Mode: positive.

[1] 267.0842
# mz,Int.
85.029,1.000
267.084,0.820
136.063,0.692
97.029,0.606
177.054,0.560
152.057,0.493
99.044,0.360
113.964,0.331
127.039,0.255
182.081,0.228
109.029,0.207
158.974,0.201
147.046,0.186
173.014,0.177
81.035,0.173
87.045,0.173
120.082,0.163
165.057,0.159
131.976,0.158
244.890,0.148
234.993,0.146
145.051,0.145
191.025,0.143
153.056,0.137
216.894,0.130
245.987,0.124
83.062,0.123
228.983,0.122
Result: Fragments with one fitting formula: 127.039 C6H7O3+, 109.029 C6H5O2+, 99.044 C5H7O2+, 97.029 C5H5O2+, 85.029 C4H5O2+. Retention time: 0.6 min.

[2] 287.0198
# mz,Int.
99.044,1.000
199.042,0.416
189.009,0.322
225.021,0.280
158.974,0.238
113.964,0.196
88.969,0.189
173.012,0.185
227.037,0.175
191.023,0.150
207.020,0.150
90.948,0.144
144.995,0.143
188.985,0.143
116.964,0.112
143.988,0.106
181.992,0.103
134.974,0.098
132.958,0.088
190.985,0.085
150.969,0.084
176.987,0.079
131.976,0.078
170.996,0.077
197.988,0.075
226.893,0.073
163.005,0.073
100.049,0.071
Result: Reads as metal adduct ion. Estimated probability 0.57. Retention time: 0.6 min.

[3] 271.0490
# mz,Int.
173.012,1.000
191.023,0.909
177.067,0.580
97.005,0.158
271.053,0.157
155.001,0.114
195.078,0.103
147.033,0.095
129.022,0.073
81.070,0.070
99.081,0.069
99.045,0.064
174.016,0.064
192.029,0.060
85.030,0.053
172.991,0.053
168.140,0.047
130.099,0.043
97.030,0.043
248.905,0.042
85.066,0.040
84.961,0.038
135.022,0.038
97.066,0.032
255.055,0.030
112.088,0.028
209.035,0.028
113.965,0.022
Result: Fragments with one fitting formula: 99.081 C6H11O+, 99.045 C5H7O2+, 81.070 C6H9+. Retention time: 0.6 min.

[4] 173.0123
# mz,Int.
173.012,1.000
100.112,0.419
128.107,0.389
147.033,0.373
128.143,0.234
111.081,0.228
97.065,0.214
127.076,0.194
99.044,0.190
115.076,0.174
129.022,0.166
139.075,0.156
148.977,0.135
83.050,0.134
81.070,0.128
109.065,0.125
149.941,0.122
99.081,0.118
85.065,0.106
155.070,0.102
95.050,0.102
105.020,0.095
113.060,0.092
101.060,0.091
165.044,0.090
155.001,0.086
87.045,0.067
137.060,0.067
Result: Neutral losses: H2O to 155.001, CO2 to 129.022. Retention time: 0.6 min.

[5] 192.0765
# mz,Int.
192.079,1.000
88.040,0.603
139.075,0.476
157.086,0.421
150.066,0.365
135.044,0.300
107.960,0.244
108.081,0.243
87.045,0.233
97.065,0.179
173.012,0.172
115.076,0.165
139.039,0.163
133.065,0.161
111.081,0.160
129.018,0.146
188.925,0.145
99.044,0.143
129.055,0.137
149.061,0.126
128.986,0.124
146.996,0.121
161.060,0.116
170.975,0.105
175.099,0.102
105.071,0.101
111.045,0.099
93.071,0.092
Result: Neutral losses: C2H2O to 150.066. Fragments with one fitting formula: 157.086 C8H13O3+, 139.039 C7H7O3+, 129.055 C6H9O3+, 115.076 C6H11O2+, 108.081 C7H10N+, 99.044 C5H7O2+, 97.065 C6H9O+, 88.040 C3H6NO2+, 87.045 C4H7O2+. Retention time: 0.6 min.

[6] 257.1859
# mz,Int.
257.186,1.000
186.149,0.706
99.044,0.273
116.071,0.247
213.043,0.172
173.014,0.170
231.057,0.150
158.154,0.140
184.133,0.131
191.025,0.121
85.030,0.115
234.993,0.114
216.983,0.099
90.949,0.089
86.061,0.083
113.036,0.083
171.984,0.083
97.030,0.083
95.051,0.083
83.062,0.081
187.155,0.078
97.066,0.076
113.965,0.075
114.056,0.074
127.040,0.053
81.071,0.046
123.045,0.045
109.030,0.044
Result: Tentative composition C13H25N2O3+. Retention time: 0.6 min.

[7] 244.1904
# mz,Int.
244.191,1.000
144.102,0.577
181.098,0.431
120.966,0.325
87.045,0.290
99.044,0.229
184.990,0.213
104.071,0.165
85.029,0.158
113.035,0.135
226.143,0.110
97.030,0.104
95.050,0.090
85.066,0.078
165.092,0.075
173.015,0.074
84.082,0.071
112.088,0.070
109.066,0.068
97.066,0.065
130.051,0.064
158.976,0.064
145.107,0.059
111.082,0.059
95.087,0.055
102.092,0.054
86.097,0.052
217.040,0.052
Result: Likely formula C13H25NO3 ([M+H]+, ion C13H26NO3+). Retention time: 0.6 min.

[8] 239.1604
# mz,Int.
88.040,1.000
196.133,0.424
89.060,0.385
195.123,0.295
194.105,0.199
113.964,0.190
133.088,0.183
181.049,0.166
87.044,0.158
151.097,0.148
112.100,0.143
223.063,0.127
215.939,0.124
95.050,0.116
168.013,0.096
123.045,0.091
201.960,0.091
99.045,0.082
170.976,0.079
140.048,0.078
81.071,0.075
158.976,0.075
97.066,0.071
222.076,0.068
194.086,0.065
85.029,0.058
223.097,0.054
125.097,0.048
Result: Fragments with one fitting formula: 89.060 C4H9O2+, 87.044 C4H7O2+. Retention time: 0.6 min.

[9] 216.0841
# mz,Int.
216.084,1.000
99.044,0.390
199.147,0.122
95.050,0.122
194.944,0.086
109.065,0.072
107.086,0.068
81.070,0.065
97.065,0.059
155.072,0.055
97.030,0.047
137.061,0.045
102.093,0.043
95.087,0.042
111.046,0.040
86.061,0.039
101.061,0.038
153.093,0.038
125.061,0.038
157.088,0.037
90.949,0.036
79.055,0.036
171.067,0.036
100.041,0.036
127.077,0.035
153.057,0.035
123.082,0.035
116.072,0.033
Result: No confident match or formula. Retention time: 0.6 min.

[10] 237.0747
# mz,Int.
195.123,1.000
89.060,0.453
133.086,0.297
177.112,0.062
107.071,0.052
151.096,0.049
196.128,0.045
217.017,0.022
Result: Fragments with one fitting formula: 133.086 C6H13O3+, 107.071 C4H11O3+, 89.060 C4H9O2+. Retention time: 0.7 min.

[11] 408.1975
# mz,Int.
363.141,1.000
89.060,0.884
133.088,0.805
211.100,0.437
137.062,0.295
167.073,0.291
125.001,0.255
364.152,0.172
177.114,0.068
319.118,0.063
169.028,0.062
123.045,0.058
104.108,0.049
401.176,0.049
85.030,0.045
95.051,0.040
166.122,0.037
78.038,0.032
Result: Neutral losses: C2H7N to 363.141. Fragments with one fitting formula: 89.060 C4H9O2+. Retention time: 0.7 min.

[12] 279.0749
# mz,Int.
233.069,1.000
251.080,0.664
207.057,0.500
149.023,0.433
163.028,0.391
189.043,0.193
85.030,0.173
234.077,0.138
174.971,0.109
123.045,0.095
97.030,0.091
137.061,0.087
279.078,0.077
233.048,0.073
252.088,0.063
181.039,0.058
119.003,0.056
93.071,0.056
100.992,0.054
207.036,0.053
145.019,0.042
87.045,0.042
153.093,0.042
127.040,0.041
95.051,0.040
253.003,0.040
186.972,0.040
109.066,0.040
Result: Neutral losses: CO to 251.080, CH2O2 to 233.069. Retention time: 0.8 min.

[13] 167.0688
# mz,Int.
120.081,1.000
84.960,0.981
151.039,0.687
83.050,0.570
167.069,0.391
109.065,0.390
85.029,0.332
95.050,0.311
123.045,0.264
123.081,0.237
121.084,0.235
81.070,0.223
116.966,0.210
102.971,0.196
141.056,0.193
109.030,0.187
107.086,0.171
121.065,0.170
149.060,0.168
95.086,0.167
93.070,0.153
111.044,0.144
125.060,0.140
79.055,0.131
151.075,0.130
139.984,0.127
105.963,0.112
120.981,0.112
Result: Fragments with one fitting formula: 125.060 C7H9O2+, 123.045 C7H7O2+, 121.065 C8H9O+, 111.044 C6H7O2+, 109.065 C7H9O+, 107.086 C8H11+, 95.086 C7H11+, 95.050 C6H7O+, 93.070 C7H9+, 85.029 C4H5O2+, 83.050 C5H7O+, 81.070 C6H9+. Retention time: 0.8 min.

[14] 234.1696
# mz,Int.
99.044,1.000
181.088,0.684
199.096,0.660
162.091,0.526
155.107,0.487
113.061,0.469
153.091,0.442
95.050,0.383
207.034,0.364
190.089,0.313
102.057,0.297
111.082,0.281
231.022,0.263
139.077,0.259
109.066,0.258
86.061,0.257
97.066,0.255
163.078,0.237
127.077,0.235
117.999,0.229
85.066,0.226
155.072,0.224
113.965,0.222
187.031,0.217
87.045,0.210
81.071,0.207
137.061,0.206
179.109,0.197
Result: Likely formula C11H20O4 ([M+NH4]+, ion C11H24NO4+). Much of the strong signal is not assigned to this ion. Retention time: 0.8 min.

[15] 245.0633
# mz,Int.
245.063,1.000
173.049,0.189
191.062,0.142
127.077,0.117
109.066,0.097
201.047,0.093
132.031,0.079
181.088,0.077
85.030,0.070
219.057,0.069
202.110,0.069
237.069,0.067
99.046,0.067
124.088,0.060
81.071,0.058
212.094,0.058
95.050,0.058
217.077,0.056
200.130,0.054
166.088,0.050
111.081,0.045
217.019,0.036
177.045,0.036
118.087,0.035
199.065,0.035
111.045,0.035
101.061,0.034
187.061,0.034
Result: Unassigned. Retention time: 0.8 min.

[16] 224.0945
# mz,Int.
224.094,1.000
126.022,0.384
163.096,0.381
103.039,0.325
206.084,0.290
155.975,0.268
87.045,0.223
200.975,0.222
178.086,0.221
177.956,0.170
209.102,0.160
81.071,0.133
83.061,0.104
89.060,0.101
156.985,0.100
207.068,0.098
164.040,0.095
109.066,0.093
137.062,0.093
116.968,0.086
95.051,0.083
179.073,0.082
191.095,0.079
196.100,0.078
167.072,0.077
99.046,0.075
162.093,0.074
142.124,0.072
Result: Ranked ion formulas (unconfirmed): C8H18NO4S+ (46% of fragment height). The first would be C8H17NO4S as [M+H]+. Under C8H18NO4S+: peaks explained: 207.068 C8H15O4S+, 206.084 C8H16NO3S+, 196.100 C7H18NO3S+, 179.073 C7H15O3S+, 163.096 C7H15O4+, 126.022 C2H8NO3S+, 103.039 C4H7O3+, 89.060 C4H9O2+, 87.045 C4H7O2+, 81.071 C6H9+. Neutral losses: NH3 to 207.068, H2O to 206.084, CO to 196.100, CH3NO to 179.073. Retention time: 0.8 min.

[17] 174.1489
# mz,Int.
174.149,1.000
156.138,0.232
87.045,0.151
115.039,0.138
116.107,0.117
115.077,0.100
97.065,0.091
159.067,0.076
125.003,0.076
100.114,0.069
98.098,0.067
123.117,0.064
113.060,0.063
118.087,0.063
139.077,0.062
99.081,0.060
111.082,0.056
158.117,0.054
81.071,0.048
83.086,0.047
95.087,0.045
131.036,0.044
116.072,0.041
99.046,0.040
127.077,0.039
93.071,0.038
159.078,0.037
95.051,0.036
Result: Likely formula C9H19NO2 ([M+H]+, ion C9H20NO2+). Retention time: 0.8 min.

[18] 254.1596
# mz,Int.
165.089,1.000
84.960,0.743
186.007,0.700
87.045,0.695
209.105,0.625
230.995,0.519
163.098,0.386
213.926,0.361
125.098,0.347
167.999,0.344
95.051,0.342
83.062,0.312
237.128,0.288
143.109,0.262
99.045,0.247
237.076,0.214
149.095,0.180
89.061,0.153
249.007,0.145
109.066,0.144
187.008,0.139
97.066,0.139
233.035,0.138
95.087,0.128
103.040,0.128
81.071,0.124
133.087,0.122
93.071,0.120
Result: Composition C10H24NO6+; not identified further. This scan alone may not settle the call. Much of the strong signal is not assigned to this ion. Retention time: 0.9 min.

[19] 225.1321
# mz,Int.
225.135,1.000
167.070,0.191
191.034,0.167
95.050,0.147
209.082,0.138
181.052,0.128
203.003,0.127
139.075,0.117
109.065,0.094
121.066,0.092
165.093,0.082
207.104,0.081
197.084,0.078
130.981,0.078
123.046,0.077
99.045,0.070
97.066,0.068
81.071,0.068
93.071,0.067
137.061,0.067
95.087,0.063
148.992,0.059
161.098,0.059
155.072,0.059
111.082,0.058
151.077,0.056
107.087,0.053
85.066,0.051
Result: Fragments with one fitting formula: 109.065 C7H9O+, 95.050 C6H7O+. Retention time: 0.9 min.

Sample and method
Mass spectrometer: Q Exactive
Study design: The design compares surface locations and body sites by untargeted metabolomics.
Run type: blank
Data set: MS Human habitat Group 3
Accession: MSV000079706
